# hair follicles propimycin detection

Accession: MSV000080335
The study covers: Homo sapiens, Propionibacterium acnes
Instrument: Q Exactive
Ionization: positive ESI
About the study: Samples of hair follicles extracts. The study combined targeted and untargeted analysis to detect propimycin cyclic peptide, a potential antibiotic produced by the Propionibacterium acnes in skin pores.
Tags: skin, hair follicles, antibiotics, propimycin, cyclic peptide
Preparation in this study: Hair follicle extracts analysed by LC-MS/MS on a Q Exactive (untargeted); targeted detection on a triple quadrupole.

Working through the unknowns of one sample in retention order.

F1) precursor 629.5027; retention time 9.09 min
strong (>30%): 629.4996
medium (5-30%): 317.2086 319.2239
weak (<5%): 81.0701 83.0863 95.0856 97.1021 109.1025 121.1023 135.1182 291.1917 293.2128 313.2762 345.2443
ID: Small ions: 97.1021 C7H13+, 95.0856 C7H11+, 83.0863 C6H11+, 81.0701 C6H9+.

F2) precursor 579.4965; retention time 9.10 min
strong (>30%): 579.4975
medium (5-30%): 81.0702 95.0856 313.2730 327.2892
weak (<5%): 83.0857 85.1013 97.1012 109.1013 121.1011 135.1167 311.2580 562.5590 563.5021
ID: Best ion formula, uncertain: C36H67O5+.
Peak formulas, by exact mass: 81.0702: C6H9+; 83.0857: C6H11+; 85.1013: C6H13+; 95.0856: C7H11+; 97.1012: C7H13+; 109.1013: C8H13+; 311.2580: C19H35O3+; 313.2730: C19H37O3+; 327.2892: C20H39O3+; 579.4975: C36H67O5+ precursor

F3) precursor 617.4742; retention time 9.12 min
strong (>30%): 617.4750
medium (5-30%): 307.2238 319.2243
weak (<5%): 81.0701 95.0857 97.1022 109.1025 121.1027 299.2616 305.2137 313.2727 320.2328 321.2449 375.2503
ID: Best ion formula, uncertain: C36H66NaO6+.
Peak formulas, by exact mass: 81.0701: C6H9+; 95.0857: C7H11+; 307.2238: C17H32NaO3+; 313.2727: C19H37O3+; 319.2243: C18H32NaO3+; 375.2503: C21H36NaO4+; 617.4750: C36H66NaO6+ precursor

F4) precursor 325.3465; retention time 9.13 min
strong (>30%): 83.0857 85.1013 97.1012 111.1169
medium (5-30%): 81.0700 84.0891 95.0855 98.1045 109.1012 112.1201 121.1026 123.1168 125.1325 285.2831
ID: A weak lead: FOH 22:1, C22H44O, [M+H]+. (p = 0.53).
Peak formulas, by exact mass: 81.0700: C6H9+; 83.0857: C6H11+; 85.1013: C6H13+; 95.0855: C7H11+; 97.1012: C7H13+; 109.1012: C8H13+; 111.1169: C8H15+; 125.1325: C9H17+

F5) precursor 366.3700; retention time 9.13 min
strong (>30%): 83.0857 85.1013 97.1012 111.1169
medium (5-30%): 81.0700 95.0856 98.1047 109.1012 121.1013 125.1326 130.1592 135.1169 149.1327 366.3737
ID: Best ion formula, uncertain: C24H48NO+. (p = 0.79).
Peak formulas, by exact mass: 81.0700: C6H9+; 83.0857: C6H11+; 85.1013: C6H13+; 95.0856: C7H11+; 97.1012: C7H13+; 109.1012: C8H13+; 111.1169: C8H15+; 125.1326: C9H17+; 130.1592: C8H20N+; 366.3737: C24H48NO+ precursor

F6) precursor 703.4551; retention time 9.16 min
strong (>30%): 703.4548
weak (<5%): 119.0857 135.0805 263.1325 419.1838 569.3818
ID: Ion C42H64NaO7+, likely [M+Na]+ of C42H64O7; structure open. (p = 0.84).
Possible structures for C42H64O7 [M+Na]+ (probability): 0.49 CCCCCCCCCCCCCCCCCC(=O)OCC(O)C1OC(c2ccc(C)c(C)c2)OC2COC(c3ccc(C)c(C)c3)OC21; 0.03 CCCCCCCCCCCCCCCCCC(=O)OCC(O)C1OC(c2ccc(CC)cc2)OC2COC(c3ccc(CC)cc3)OC21 (in silico); 0.48 other
Peak formulas, by exact mass: 119.0857: C9H11+; 135.0805: C9H11O+; 419.1838: C24H28NaO5+; 703.4548: C42H64NaO7+ precursor

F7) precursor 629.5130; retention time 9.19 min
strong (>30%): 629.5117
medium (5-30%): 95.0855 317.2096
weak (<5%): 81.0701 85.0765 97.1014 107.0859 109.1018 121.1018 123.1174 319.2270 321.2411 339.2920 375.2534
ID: Best ion formula, uncertain: C38H70NaO5+.
Peak formulas, by exact mass: 81.0701: C6H9+; 95.0855: C7H11+; 97.1014: C7H13+; 107.0859: C8H11+; 109.1018: C8H13+; 319.2270: C20H31O3+; 629.5117: C38H70NaO5+ precursor

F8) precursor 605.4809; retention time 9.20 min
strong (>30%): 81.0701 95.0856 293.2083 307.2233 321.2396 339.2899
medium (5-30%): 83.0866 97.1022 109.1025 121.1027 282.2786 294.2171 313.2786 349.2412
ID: Small ions: 95.0856 C7H11+, 81.0701 C6H9+.

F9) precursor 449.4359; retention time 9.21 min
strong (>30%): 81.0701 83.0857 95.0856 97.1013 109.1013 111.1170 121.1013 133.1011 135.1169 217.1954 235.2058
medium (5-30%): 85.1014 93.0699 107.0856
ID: Tentative formulas, best first: C30H57O2+ (96% of fragment height). Under C30H57O2+: fragments: 235.2058 C16H27O+, 217.1954 C16H25+, 133.1011 C10H13+, 111.1170 C8H15+, 109.1013 C8H13+, 107.0856 C8H11+, 97.1013 C7H13+, 95.0856 C7H11+, 93.0699 C7H9+, 85.1014 C6H13+, 83.0857 C6H11+, 81.0701 C6H9+.

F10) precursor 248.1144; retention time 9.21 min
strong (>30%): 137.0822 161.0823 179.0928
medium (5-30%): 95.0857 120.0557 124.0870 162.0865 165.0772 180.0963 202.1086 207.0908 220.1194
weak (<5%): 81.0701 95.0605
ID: Best ion formula, uncertain: C11H14N5O2+. (p = 0.61).
Peak formulas, by exact mass: 81.0701: C6H9+ loss of C5H5N5O2; 95.0605: C5H7N2+ loss of C6H7N3O2; 95.0857: C7H11+ loss of C4H3N5O2; 120.0557: C6H6N3+ loss of C5H8N2O2; 124.0870: C6H10N3+ loss of C5H4N2O2; 137.0822: C6H9N4+ loss of C5H5NO2; 161.0823: C8H9N4+ loss of C3H5NO2; 165.0772: C7H9N4O+ loss of C4H5NO; 179.0928: C8H11N4O+ loss of C3H3NO; 202.1086: C10H12N5+ loss of CH2O2; 220.1194: C10H14N5O+ loss of CO

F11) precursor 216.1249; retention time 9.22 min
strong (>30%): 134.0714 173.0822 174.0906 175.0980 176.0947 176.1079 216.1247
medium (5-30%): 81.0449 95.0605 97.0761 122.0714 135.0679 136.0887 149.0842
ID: Best ion formula, uncertain: C11H14N5+. This spectrum alone may not be enough to confirm it. (p = 0.76).
Peak formulas, by exact mass: 81.0449: C4H5N2+ loss of C7H9N3; 95.0605: C5H7N2+ loss of C6H7N3; 97.0761: C5H9N2+ loss of C6H5N3; 122.0714: C6H8N3+ loss of C5H6N2; 134.0714: C7H8N3+ loss of C4H6N2; 173.0822: C9H9N4+ loss of C2H5N; 174.0906: C9H10N4+•; 175.0980: C9H11N4+ loss of C2H3N; 216.1247: C11H14N5+ precursor

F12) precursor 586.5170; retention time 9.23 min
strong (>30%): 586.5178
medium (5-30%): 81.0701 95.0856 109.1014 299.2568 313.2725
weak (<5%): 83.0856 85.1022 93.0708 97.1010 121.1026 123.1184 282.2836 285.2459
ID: Small ions: 109.1014 C8H13+, 97.1010 C7H13+, 95.0856 C7H11+, 93.0708 C7H9+, 83.0856 C6H11+, 81.0701 C6H9+. Tentative formulas, best first: C38H68NO3+ (65% of fragment height).

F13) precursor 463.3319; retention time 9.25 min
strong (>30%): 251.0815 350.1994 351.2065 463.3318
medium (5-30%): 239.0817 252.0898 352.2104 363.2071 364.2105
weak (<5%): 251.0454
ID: [M+H]+ of C30H42N2O2; a weak lead is 1,4-bis(octylamino)anthracene-9,10-dione, CCCCCCCCNc1ccc(NCCCCCCCC)c2c1C(=O)c1ccccc1C2=O or something close to it. Class: Anthracenes. (p = 0.53).
Possible structures for C30H42N2O2 [M+H]+ (probability): 0.26 1,4-bis(octylamino)anthracene-9,10-dione, CCCCCCCCNc1ccc(NCCCCCCCC)c2c1C(=O)c1ccccc1C2=O; 0.26 1,4-bis(2-ethylhexylamino)anthracene-9,10-dione, CCCCC(CC)CNc1ccc(NCC(CC)CCCC)c2c1C(=O)c1ccccc1C2=O; 0.48 other
Peak formulas, by exact mass: 239.0817: C14H11N2O2+; 251.0815: C15H11N2O2+; 252.0898: C15H12N2O2+•; 350.1994: C22H26N2O2+•; 351.2065: C22H27N2O2+ loss of C8H16; 363.2071: C23H27N2O2+ loss of C7H16; 463.3318: C30H43N2O2+ precursor

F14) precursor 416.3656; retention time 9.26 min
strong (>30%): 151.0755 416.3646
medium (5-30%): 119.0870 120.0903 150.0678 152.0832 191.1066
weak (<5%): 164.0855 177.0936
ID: Tentative formulas, best first: C24H51NO2P+ (55% of fragment height).

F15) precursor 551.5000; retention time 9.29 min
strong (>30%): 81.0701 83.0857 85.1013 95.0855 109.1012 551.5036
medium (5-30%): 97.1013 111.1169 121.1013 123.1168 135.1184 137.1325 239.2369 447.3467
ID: Ion formula C35H67O4+; adduct and structure open. Class: Glycerolipids. (p = 1.00).
Peak formulas, by exact mass: 81.0701: C6H9+; 83.0857: C6H11+; 85.1013: C6H13+; 95.0855: C7H11+; 97.1013: C7H13+; 109.1012: C8H13+; 111.1169: C8H15+; 137.1325: C10H17+; 239.2369: C16H31O+; 551.5036: C35H67O4+ precursor

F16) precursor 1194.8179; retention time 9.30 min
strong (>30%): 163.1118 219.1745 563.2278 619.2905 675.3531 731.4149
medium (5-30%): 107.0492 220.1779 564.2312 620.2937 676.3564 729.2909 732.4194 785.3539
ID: Likely Antioxidant 1010, CC(C)(C)c1cc(CCC(=O)OCC(COC(=O)CCc2cc(C(C)(C)C)c(O)c(C(C)(C)C)c2)(COC(=O)CCc2cc(C(C)(C)C)c(O)c(C(C)(C)C)c2)COC(=O)CCc2cc(C(C)(C)C)c(O)c(C(C)(C)C)c2)cc(C(C)(C)C)c1O (C73H108O12, [M+NH4]+). (p = 0.83).
Possible structures for C73H108O12 [M+NH4]+ (probability): 0.83 Antioxidant 1010, CC(C)(C)c1cc(CCC(=O)OCC(COC(=O)CCc2cc(C(C)(C)C)c(O)c(C(C)(C)C)c2)(COC(=O)CCc2cc(C(C)(C)C)c(O)c(C(C)(C)C)c2)COC(=O)CCc2cc(C(C)(C)C)c(O)c(C(C)(C)C)c2)cc(C(C)(C)C)c1O; 0.17 other
Peak formulas, by exact mass: 107.0492: C7H7O+ hydroxybenzyl; 163.1118: C11H15O+; 219.1745: C15H23O+ (piece *Cc1cc(C(C)(C)C)c(O)c(C(C)(C)C)c1); 675.3531: C40H51O9+; 729.2909: C41H45O12+; 731.4149: C44H59O9+; 732.4194: C44H60O9+•; 785.3539: C45H53O12+

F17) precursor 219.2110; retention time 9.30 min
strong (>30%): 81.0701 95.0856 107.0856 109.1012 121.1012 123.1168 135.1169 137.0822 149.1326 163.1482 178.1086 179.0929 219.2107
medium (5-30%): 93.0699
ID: Best ion formula, uncertain: C16H27+. (p = 0.50).
Peak formulas, by exact mass: 81.0701: C6H9+ loss of C10H18; 93.0699: C7H9+ loss of C9H18; 95.0856: C7H11+ loss of C9H16; 107.0856: C8H11+ loss of C8H16; 109.1012: C8H13+ loss of C8H14; 163.1482: C12H19+ loss of C4H8; 219.2107: C16H27+ precursor

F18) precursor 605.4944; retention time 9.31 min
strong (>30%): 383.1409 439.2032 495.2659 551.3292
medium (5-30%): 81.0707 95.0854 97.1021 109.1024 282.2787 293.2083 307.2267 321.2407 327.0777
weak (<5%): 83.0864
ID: Small ions: 97.1021 C7H13+, 95.0854 C7H11+, 81.0707 C6H9+.

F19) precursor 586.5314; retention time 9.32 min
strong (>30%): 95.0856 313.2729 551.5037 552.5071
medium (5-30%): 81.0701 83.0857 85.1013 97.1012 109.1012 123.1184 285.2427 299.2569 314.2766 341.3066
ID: Small ions: 109.1012 C8H13+, 97.1012 C7H13+, 95.0856 C7H11+, 85.1013 C6H13+, 83.0857 C6H11+, 81.0701 C6H9+.

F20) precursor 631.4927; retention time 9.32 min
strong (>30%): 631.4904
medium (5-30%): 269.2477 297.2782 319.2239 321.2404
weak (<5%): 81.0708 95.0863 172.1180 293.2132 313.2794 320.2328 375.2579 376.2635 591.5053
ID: Ion C37H68NaO6+, likely [M+Na]+ of C37H68O6; structure open. A better scan would help confirm this. (p = 0.86).
Peak formulas, by exact mass: 81.0708: C6H9+; 95.0863: C7H11+; 269.2477: C17H33O2+; 297.2782: C19H37O2+; 319.2239: C18H32NaO3+; 321.2404: C18H34NaO3+; 631.4904: C37H68NaO6+ precursor

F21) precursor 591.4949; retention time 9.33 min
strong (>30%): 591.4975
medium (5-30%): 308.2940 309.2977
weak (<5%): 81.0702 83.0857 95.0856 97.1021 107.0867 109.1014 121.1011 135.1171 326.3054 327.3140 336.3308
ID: Ion formula C35H68NaO5+; adduct and structure open. Another ion of the same compound would help confirm this.

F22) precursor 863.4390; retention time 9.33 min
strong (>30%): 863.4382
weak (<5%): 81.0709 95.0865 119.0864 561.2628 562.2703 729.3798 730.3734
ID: Best ion formula, uncertain: C43H68NaO16+. A better scan would help confirm this.

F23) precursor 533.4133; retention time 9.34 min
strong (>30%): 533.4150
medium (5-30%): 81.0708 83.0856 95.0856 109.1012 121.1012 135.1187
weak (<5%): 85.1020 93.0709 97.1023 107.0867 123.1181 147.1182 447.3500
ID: Small ions: 109.1012 C8H13+, 95.0856 C7H11+, 85.1020 C6H13+, 83.0856 C6H11+.

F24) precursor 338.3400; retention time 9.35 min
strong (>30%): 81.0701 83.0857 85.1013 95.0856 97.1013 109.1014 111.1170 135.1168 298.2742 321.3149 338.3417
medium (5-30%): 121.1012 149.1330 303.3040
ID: Ion C22H44NO+, likely [M+H]+ of C22H43NO; structure open. Class: Fatty Acyls. (p = 0.96).
Peak formulas, by exact mass: 81.0701: C6H9+; 83.0857: C6H11+; 85.1013: C6H13+; 95.0856: C7H11+; 97.1013: C7H13+; 109.1014: C8H13+; 111.1170: C8H15+; 303.3040: C22H39+ loss of H2O + NH3; 321.3149: C22H41O+ loss of NH3; 338.3417: C22H44NO+ precursor

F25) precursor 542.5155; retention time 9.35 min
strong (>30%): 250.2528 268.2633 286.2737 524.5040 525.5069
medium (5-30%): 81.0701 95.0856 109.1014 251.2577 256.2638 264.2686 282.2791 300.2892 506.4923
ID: Ion C33H68NO4+, likely [M+H]+ of C33H67NO4; structure open. Class: Sphingolipids. (p = 0.90).
Peak formulas, by exact mass: 81.0701: C6H9+; 95.0856: C7H11+; 109.1014: C8H13+; 250.2528: C17H32N+; 256.2638: C16H34NO+; 264.2686: C18H34N+; 268.2633: C17H34NO+; 282.2791: C18H36NO+; 286.2737: C17H36NO2+; 300.2892: C18H38NO2+; 506.4923: C33H64NO2+ loss of 2 H2O; 524.5040: C33H66NO3+ loss of H2O

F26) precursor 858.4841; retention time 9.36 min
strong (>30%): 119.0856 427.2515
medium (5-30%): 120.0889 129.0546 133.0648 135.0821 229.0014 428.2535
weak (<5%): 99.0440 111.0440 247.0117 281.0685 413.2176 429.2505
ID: Best ion formula, uncertain: C43H72NO16+. Another ion of the same compound would help confirm this. (p = 0.73).
Peak formulas, by exact mass: 111.0440: C6H7O2+; 119.0856: C9H11+; 129.0546: C6H9O3+; 133.0648: C9H9O+; 413.2176: C21H33O8+; 427.2515: C29H33NO2+•

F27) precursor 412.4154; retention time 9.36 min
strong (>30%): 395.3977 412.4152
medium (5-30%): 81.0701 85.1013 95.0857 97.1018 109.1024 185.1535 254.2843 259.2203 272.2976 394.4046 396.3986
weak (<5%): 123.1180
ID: Best ion formula, uncertain: C26H54NO2+. (p = 0.59).
Possible structures for C26H53NO2 [M+H]+ (probability): 0.25 NAE 24:0, CCCCCCCCCCCCCCCCCCCCCCCC(=O)NCCO; 0.75 other
Peak formulas, by exact mass: 81.0701: C6H9+; 85.1013: C6H13+; 95.0857: C7H11+; 97.1018: C7H13+; 185.1535: C11H21O2+; 254.2843: C17H36N+ loss of C9H18O2; 394.4046: C26H52NO+ loss of H2O; 412.4152: C26H54NO2+ precursor

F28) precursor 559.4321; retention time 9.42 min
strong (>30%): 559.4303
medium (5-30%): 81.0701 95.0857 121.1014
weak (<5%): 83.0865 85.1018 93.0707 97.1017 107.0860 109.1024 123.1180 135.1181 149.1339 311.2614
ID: Ion C33H60NaO5+, likely [M+Na]+ of C33H60O5; structure open. Class: Glycerolipids. (p = 0.88).
Peak formulas, by exact mass: 81.0701: C6H9+; 83.0865: C6H11+; 85.1018: C6H13+; 93.0707: C7H9+; 95.0857: C7H11+; 97.1017: C7H13+; 107.0860: C8H11+; 559.4303: C33H60NaO5+ precursor

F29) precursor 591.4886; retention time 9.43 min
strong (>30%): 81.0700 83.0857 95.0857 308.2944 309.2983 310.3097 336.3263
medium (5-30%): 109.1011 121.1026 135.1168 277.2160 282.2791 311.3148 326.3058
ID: Small ions: 109.1011 C8H13+, 95.0857 C7H11+, 83.0857 C6H11+, 81.0700 C6H9+.
